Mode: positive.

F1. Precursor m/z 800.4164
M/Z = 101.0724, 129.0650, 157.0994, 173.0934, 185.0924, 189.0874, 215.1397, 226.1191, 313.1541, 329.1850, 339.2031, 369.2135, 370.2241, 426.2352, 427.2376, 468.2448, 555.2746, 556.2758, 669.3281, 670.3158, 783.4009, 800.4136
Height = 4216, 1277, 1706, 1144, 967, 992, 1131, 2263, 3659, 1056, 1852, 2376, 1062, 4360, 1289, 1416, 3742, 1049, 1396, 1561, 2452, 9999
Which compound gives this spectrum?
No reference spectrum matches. Formula: undetermined. Small ions: 101.0724 C4H9N2O+. Observed at 3.2 min.

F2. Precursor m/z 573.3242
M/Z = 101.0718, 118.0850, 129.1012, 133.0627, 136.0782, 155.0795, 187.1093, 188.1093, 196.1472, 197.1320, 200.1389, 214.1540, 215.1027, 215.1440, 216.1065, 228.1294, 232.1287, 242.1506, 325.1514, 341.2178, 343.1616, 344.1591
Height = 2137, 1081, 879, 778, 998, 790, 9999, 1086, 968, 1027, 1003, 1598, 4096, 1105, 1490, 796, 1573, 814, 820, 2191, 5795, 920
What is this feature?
C25H45N6O9+; most likely C25H44N6O9 as [M+H]+. No structure assigned. Class: Carboxylic acids and derivatives. (p = 0.88). Observed at 3.2 min.
Candidates for C25H44N6O9 [M+H]+, with the chance of each: 7% CC(C)CC(NC(=O)C(CCC(N)=O)NC(=O)C(NC(=O)C(N)CC(=O)O)C(C)C)C(=O)NC(C(=O)O)C(C)C (in silico); 4% CCC(C)C(NC(=O)C(CCC(N)=O)NC(=O)C(NC(=O)C(N)CC(=O)O)C(C)C)C(=O)NC(C(=O)O)C(C)C (in silico); 89% other

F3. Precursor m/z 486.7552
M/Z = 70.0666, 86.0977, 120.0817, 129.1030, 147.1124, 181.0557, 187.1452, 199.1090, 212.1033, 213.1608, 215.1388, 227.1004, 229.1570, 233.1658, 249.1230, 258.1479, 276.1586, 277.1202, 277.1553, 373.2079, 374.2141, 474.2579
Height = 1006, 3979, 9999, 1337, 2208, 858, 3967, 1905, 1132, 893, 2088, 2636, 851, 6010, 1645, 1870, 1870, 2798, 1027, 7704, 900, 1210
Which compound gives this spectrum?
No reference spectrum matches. Formula: undetermined. Small ions: 120.0817 C8H10N+, 86.0977 C5H12N+. Observed at 3.3 min.

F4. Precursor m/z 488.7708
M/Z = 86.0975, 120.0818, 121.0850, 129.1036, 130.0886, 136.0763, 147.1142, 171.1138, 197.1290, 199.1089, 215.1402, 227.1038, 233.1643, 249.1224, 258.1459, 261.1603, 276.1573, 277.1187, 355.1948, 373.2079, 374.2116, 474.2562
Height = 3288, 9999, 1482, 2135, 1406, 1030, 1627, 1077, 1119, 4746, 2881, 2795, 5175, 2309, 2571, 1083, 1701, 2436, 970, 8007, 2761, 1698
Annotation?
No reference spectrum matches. Formula: undetermined. Small ions: 129.1036 C6H13N2O+, 120.0818 C8H10N+, 86.0975 C5H12N+. Observed at 3.3 min.

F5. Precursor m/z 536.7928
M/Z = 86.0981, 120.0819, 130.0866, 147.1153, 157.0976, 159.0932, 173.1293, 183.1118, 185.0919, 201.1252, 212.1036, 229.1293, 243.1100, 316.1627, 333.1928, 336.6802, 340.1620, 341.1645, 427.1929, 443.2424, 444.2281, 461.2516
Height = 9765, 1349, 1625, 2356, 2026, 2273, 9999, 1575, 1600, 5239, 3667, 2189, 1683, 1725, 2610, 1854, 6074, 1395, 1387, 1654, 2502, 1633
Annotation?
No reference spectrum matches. Formula: undetermined. Small ions: 120.0819 C8H10N+. Observed at 3.3 min.

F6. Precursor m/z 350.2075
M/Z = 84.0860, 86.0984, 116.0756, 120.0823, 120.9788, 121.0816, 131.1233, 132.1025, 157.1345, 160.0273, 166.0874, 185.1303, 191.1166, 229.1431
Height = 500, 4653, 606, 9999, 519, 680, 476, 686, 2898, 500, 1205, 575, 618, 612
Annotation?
[M+H]+ of C18H27N3O4; a weak lead is Ala-Phe-Ile, CCC(C)C(NC(=O)C(Cc1ccccc1)NC(=O)C(C)N)C(=O)O or something close to it. (p = 0.51). Observed at 3.3 min.
Candidates for C18H27N3O4 [M+H]+, with the chance of each: 16% Ala-Phe-Leu, CC(C)CC(NC(=O)C(Cc1ccccc1)NC(=O)C(C)N)C(=O)O; 12% Ala-Phe-Ile, CCC(C)C(NC(=O)C(Cc1ccccc1)NC(=O)C(C)N)C(=O)O; 72% other

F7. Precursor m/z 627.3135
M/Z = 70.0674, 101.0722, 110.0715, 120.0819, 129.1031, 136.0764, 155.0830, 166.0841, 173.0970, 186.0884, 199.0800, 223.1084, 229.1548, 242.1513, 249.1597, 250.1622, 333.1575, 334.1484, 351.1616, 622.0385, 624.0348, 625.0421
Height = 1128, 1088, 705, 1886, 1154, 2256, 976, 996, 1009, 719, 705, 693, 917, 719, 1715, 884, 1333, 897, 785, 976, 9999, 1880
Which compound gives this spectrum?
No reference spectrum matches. Formula: undetermined. Small ions: 120.0819 C8H10N+, 110.0715 C5H8N3+, 101.0722 C4H9N2O+. Observed at 3.3 min.

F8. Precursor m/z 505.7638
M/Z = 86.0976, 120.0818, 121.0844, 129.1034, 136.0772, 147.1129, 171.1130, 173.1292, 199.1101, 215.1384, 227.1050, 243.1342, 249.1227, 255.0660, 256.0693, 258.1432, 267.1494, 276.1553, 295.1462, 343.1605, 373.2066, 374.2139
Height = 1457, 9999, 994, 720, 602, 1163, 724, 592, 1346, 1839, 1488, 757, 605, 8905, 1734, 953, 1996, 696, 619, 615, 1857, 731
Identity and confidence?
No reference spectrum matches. Formula: undetermined. Small ions: 147.1129 C6H15N2O2+, 136.0772 C8H10NO+, 129.1034 C6H13N2O+, 120.0818 C8H10N+, 86.0976 C5H12N+. Observed at 3.3 min.

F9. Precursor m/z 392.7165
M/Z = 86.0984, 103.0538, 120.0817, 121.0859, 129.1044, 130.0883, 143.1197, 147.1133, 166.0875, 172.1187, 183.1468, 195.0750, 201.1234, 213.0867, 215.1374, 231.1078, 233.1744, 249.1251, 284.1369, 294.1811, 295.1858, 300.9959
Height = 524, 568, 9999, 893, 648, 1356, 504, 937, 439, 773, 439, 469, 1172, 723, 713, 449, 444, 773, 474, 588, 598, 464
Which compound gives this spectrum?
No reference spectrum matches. Formula: undetermined. Small ions: 147.1133 C6H15N2O2+, 143.1197 C7H15N2O+, 120.0817 C8H10N+. Observed at 3.3 min.

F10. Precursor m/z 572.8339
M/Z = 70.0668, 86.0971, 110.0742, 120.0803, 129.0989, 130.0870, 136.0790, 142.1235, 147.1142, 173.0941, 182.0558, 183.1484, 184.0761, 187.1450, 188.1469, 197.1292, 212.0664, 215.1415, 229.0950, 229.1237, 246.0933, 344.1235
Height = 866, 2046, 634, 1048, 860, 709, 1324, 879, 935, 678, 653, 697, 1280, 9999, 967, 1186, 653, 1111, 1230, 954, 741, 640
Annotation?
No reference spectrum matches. Formula: undetermined. Small ions: 86.0971 C5H12N+. Observed at 3.4 min.

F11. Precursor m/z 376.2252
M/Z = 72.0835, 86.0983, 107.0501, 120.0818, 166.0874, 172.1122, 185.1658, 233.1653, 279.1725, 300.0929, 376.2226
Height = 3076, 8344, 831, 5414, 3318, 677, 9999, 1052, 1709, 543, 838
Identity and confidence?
Ion formula probably C20H30N3O4+. (p = 0.69). Observed at 3.4 min.

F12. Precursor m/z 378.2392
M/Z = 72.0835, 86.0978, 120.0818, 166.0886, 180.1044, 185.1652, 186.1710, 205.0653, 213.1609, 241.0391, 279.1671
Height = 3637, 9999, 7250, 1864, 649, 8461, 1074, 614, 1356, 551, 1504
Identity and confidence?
[M+H]+ of C20H31N3O4; a weak lead is Val-Ile-Phe, CCC(C)C(NC(=O)C(N)C(C)C)C(=O)NC(Cc1ccccc1)C(=O)O or something close to it. Class: Polypeptides. (p = 0.52). Observed at 3.4 min.
Candidates for C20H31N3O4 [M+H]+, with the chance of each: 19% Val-Leu-Phe, CC(C)CC(NC(=O)C(N)C(C)C)C(=O)NC(Cc1ccccc1)C(=O)O; 8% Val-Ile-Phe, CCC(C)C(NC(=O)C(N)C(C)C)C(=O)NC(Cc1ccccc1)C(=O)O; 73% other

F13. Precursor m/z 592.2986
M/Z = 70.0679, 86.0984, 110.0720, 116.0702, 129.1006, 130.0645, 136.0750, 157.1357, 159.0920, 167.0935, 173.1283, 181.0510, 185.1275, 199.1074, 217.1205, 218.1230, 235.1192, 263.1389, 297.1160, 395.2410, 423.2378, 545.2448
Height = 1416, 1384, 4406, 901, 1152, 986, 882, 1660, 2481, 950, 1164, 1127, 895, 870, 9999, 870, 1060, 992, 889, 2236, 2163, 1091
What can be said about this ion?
Ion formula probably C26H43N5NaO9+. Another ion of the same compound would help confirm this. (p = 0.56). Observed at 3.5 min.

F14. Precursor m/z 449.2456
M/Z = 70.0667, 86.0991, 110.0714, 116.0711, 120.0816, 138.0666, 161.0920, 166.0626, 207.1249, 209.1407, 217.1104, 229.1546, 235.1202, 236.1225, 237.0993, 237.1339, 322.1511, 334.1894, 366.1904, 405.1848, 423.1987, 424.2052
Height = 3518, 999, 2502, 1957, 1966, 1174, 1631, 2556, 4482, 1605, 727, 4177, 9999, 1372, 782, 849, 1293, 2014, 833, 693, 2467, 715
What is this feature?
Probably not a sample metabolite as such: magnesium adduct ion, MgC17H37N4O8+. (p = 0.81). Observed at 3.5 min.

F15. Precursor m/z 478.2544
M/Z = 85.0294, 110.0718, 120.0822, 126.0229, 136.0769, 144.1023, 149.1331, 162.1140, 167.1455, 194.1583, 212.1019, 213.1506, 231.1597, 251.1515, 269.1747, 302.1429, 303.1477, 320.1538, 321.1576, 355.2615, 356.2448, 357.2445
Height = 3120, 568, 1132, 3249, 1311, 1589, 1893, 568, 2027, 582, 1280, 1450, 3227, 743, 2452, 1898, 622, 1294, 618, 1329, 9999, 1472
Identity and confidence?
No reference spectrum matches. Formula: undetermined. Small ions: 162.1140 C7H16NO3+, 149.1331 C11H17+, 136.0769 C8H10NO+, 120.0822 C8H10N+, 85.0294 C4H5O2+. Observed at 3.6 min.

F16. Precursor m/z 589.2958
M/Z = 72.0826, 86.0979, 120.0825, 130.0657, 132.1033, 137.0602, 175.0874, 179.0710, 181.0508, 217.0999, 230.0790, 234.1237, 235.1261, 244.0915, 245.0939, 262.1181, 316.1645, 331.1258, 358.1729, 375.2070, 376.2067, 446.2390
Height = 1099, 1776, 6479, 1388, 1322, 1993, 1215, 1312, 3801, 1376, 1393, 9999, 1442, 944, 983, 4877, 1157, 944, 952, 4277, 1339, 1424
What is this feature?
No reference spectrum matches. Formula: undetermined. Small ions: 132.1033 C6H14NO2+, 130.0657 C9H8N+, 120.0825 C8H10N+, 86.0979 C5H12N+. Observed at 3.6 min.

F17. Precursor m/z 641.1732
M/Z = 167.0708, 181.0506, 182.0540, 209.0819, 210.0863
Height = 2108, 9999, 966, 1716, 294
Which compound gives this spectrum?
Ion formula probably C28H33O17+. (p = 0.67). Observed at 3.6 min.

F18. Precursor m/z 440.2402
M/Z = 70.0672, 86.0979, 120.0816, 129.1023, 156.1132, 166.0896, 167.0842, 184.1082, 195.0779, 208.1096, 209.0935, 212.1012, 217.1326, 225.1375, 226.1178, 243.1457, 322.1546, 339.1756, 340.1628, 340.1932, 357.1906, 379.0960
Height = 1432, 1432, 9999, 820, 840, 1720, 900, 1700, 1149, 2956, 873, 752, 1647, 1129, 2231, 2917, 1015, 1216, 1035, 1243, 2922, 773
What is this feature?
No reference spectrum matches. Formula: undetermined. Small ions: 120.0816 C8H10N+, 86.0979 C5H12N+. Observed at 3.7 min.

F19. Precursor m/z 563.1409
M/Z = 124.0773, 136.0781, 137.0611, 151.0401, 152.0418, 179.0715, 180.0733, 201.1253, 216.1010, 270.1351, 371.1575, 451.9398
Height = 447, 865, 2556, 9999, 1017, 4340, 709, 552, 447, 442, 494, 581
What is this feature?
Ion formula probably C26H27O14+. (p = 0.59). Observed at 3.7 min.

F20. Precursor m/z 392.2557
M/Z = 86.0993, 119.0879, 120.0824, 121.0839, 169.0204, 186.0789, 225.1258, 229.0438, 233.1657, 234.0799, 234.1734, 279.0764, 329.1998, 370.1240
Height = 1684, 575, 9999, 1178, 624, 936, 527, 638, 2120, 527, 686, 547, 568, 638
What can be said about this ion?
[M+H]+ of C21H33N3O4; a weak lead is Phe-Ile-Leu, CCC(C)C(NC(=O)C(N)Cc1ccccc1)C(=O)NC(CC(C)C)C(=O)O or something close to it. Class: Polypeptides. (p = 0.52). Observed at 3.8 min.

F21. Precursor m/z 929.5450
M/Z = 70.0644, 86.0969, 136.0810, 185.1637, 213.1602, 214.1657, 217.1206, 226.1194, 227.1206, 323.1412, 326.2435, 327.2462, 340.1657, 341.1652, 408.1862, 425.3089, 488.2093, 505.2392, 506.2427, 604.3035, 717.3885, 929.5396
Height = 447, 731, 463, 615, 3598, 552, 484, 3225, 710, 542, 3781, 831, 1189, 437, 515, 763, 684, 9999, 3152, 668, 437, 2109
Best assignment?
C45H73N10O11+; most likely C45H72N10O11 as [M+H]+. No structure assigned. (p = 0.73). Observed at 3.8 min.

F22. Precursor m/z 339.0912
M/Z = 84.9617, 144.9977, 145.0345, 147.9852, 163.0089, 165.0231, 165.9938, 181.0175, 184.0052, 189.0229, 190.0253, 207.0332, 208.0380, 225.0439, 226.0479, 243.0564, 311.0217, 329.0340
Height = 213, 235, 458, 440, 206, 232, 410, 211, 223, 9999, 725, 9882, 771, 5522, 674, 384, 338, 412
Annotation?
Likely siloxane background ion. (p = 0.95). Observed at 3.9 min.

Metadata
Organism or sample type: Acinonyx jubatus
MS platform: maXis
Dataset: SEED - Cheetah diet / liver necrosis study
Keywords: cheetah, liver, diet, food, fecal
